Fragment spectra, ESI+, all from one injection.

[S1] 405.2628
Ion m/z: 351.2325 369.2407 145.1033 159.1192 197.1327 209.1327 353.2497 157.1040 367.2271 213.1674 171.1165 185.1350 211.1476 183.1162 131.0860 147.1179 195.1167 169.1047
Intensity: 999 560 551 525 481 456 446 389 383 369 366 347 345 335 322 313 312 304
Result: Ion formula C24H37O5+; adduct and structure open. Retention 202 s.

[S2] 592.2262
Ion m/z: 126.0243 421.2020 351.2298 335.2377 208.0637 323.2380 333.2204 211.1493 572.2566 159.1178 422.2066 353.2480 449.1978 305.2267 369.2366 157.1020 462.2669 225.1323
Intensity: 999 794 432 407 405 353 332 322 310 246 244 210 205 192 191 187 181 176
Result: By mass alone: 159.1178 C12H15+, 157.1020 C12H13+. No confident formula. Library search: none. Retention 203 s.

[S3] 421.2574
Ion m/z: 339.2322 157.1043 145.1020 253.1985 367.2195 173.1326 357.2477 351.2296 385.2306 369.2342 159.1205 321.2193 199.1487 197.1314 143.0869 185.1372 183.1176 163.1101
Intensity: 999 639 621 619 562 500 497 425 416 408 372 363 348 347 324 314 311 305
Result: Ion formula C24H37O6+; adduct and structure open. Retention 207 s.

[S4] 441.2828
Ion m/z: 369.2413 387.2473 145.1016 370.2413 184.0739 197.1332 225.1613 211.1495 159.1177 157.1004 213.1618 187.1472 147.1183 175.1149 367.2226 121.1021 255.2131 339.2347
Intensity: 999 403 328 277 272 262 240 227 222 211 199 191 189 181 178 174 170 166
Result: Ion C24H41O7+, likely [M+H]+ of C24H40O7; structure open. Retention 208 s.

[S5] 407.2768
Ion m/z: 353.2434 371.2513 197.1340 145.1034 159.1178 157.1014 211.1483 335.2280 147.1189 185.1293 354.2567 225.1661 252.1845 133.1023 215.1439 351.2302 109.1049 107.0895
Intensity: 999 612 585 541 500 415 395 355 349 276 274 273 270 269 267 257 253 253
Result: Ion formula C24H39O5+; adduct and structure open. Retention 214 s.

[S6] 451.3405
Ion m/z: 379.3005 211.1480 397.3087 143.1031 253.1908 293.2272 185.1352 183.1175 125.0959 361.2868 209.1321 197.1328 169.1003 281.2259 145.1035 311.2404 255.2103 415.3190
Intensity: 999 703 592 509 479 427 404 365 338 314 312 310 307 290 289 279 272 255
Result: Ion formula C27H47O5+; adduct and structure open. Some main peaks are unassigned, so the spectrum may be mixed. Retention 253 s.

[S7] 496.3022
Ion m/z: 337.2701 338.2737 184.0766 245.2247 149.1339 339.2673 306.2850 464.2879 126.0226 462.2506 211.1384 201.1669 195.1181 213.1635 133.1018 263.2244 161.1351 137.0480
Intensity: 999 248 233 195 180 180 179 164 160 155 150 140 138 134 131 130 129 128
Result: By mass alone: 133.1018 C10H13+. No confident formula. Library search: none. Retention 305 s.

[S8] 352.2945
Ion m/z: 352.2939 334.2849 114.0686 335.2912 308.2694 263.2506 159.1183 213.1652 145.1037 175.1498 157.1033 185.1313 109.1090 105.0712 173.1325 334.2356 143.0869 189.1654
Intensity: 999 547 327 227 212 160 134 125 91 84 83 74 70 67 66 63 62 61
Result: Neutral losses: H2O to 334.2849. Formula candidates: C20H38N3O2+ 0.68. Top candidate: [M+H]+ of C20H37N3O2. Assuming C20H38N3O2+: assigned ions: 334.2849 C20H36N3O+, 308.2694 C18H34N3O+, 185.1313 C14H17+, 173.1325 C13H17+. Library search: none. Retention 331 s.

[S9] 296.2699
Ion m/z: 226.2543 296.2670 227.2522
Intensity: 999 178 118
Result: Formula candidates: C17H34N3O+ 0.18. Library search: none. Retention 333 s.

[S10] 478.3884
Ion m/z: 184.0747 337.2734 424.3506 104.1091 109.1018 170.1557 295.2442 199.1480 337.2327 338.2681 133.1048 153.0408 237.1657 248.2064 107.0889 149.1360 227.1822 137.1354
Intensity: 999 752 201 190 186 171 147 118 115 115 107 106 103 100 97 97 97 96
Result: By mass alone: 109.1018 C8H13+. No confident formula. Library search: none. Retention 338 s.

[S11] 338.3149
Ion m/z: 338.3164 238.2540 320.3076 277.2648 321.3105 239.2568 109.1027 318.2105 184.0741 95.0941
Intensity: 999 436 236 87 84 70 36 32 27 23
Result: Formula candidates: C20H40N3O+ 0.88. Top candidate: [M+H]+ of C20H39N3O. Assuming C20H40N3O+: peaks explained: 320.3076 C20H38N3+, 277.2648 C18H33N2+, 238.2540 C16H32N+. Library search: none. Retention 342 s.

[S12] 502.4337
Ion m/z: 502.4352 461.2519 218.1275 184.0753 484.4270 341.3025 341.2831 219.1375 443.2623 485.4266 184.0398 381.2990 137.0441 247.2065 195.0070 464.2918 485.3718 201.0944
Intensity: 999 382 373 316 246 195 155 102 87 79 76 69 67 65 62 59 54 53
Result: Neutral losses: H2O to 484.4270. No confident formula. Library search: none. Retention 388 s.

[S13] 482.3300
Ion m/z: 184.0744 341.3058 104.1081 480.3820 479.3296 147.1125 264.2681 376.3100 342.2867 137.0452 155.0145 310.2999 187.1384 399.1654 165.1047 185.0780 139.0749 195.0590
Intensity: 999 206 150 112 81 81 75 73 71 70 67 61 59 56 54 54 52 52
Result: By mass alone: 147.1125 C6H15N2O2+, 104.1081 C5H14NO+. No confident formula. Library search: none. Retention 402 s.

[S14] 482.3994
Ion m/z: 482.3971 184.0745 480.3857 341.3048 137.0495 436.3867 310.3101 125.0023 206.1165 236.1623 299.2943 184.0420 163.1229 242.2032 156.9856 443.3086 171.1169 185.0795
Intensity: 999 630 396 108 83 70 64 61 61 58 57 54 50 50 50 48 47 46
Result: By mass alone: 171.1169 C13H15+. No confident formula. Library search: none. Retention 416 s.

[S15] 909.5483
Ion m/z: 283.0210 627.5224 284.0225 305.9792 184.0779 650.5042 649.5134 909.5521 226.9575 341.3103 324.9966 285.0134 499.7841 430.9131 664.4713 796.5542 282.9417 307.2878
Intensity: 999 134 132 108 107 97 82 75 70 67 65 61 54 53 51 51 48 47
ann: - - - - - - - [C47H83NaO13P+ (precursor)] - - - [C9H11NaO7P+] - - - - - -
Result: Ion C47H83NaO13P+, likely [M+Na]+ of C47H83O13P; structure open. Confidence 0.70. Retention 498 s.

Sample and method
Source given for the study: animalia
Mass spectrometer: maXis
Preparation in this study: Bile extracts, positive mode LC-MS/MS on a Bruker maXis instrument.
Material: bile
Method: positive mode LC-MS/MS, maXis
Data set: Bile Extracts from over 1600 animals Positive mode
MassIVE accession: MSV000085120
